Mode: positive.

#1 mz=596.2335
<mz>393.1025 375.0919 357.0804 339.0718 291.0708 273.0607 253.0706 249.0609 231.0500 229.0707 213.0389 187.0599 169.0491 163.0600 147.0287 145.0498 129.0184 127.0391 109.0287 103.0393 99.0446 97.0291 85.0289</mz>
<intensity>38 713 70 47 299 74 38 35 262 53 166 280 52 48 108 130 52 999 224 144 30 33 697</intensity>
<ion>"" "C15H19O11+" "C15H17O10+" "C15H15O9+" "C11H15O9+" "C11H13O8+" "" "" "C9H11O7+" "C10H13O6+" "C9H9O6+" "C8H11O5+" "C8H9O4+" "C6H11O5+" "C5H7O5+" "C6H9O4+" "C5H5O4+" "C6H7O3+" "C6H5O2+" "C4H7O3+" "" "" "C4H5O2+"</ion>
ID: C28H38NO13+; most likely C28H34O13 as [M+NH4]+. No structure assigned. Estimated probability 0.84. It comes off at 6.8 min.

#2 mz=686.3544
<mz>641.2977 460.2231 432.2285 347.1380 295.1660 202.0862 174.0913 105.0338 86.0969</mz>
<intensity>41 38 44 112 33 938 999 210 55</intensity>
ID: Small ions: 86.0969 C5H12N+. Tentative formulas, best first: C37H52NO11+ (score 0.39, explains 79%). It comes off at 6.9 min.

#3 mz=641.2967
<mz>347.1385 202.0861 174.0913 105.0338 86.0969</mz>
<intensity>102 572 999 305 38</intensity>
<ion>"C21H19N2O3+" "C12H12NO2+" "C11H12NO+" "C7H5O+" ""</ion>
ID: C36H41N4O7+; most likely C36H40N4O7 as [M+H]+. No structure assigned. Estimated probability 0.83. It comes off at 6.9 min.

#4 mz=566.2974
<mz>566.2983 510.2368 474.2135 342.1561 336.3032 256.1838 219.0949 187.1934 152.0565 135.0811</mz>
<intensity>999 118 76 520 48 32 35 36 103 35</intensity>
<ion>"C29H44NO10+ precursor" "" "" "C16H24NO7+" "" "" "" "" "" "C9H11O+"</ion>
ID: Ion formula probably C29H44NO10+. A better scan would help confirm this. Estimated probability 0.63. It comes off at 7.1 min.

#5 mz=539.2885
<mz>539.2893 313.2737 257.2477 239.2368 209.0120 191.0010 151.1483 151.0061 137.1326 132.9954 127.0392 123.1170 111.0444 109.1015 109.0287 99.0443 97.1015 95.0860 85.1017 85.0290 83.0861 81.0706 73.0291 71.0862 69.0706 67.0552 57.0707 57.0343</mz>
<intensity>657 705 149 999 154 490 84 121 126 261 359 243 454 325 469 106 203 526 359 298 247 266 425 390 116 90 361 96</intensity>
<ion>"C25H47O10S+ precursor" "C19H37O3+" "C16H33O2+" "C16H31O+" "C6H9O6S+" "C6H7O5S+" "C11H19+" "C4H7O4S+" "C10H17+" "C4H5O3S+" "C6H7O3+" "C9H15+" "C6H7O2+" "C8H13+" "C6H5O2+" "C5H7O2+" "C7H13+" "C7H11+" "C6H13+" "C4H5O2+" "C6H11+" "C6H9+" "C3H5O2+" "C5H11+" "C5H9+" "C5H7+" "C4H9+" "C3H5O+"</ion>
ID: Ion formula probably C25H47O10S+. Estimated probability 0.51. It comes off at 7.2 min.

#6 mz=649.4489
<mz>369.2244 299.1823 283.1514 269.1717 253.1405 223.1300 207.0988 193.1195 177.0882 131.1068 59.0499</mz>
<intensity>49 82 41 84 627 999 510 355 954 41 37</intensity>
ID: Tentative formulas, best first: C32H66NaO11+ (score 0.10, explains 96%). It comes off at 7.5 min.

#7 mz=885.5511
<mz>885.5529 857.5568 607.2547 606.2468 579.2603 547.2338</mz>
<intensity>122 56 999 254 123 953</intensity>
<ion>"C55H73N4O6+ precursor" "C54H73N4O5+" "C35H35N4O6+" "C35H34N4O6+•" "C34H35N4O5+" "C33H31N4O4+"</ion>
ID: [M+H]+ of C55H72N4O6; a weak lead is Pheophytin-b, C=Cc1c(C)c2cc3nc(c4c5[nH]c(cc6nc(cc1[nH]2)C(C=O)=C6CC)c(C)c5C(=O)C4C(=O)OC)C(CCC(=O)OCC=C(C)CCCC(C)CCCC(C)CCCC(C)C)C3C or something close to it. Likely class: Tetrapyrroles and derivatives. Estimated probability 0.67. It comes off at 7.6 min.
Chance of each structure for C55H72N4O6 [M+H]+: 0.67 Pheophytin-b, C=Cc1c(C)c2cc3nc(c4c5[nH]c(cc6nc(cc1[nH]2)C(C=O)=C6CC)c(C)c5C(=O)C4C(=O)OC)C(CCC(=O)OCC=C(C)CCCC(C)CCCC(C)CCCC(C)C)C3C | 0.33 something else

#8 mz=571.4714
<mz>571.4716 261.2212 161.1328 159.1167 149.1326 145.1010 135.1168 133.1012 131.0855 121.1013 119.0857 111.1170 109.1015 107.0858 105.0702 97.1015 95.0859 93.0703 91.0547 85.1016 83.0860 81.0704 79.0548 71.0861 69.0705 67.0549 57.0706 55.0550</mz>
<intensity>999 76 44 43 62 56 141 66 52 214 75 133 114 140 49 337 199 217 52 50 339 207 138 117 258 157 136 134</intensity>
<ion>"C37H63O4+ precursor" "C18H29O+" "C12H17+" "C12H15+" "C11H17+" "C11H13+" "C10H15+" "C10H13+" "C10H11+" "C9H13+" "C9H11+" "C8H15+" "C8H13+" "C8H11+" "C8H9+" "C7H13+" "C7H11+" "C7H9+" "C7H7+" "C6H13+" "C6H11+" "C6H9+" "C6H7+" "C5H11+" "C5H9+" "C5H7+" "C4H9+" "C4H7+"</ion>
ID: Ion formula probably C37H63O4+. It comes off at 7.8 min.

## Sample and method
Source: Leucanthemum
MS platform: Orbitrap Fusion
Material: stem
Setting: botanical garden, adult live plants
Title: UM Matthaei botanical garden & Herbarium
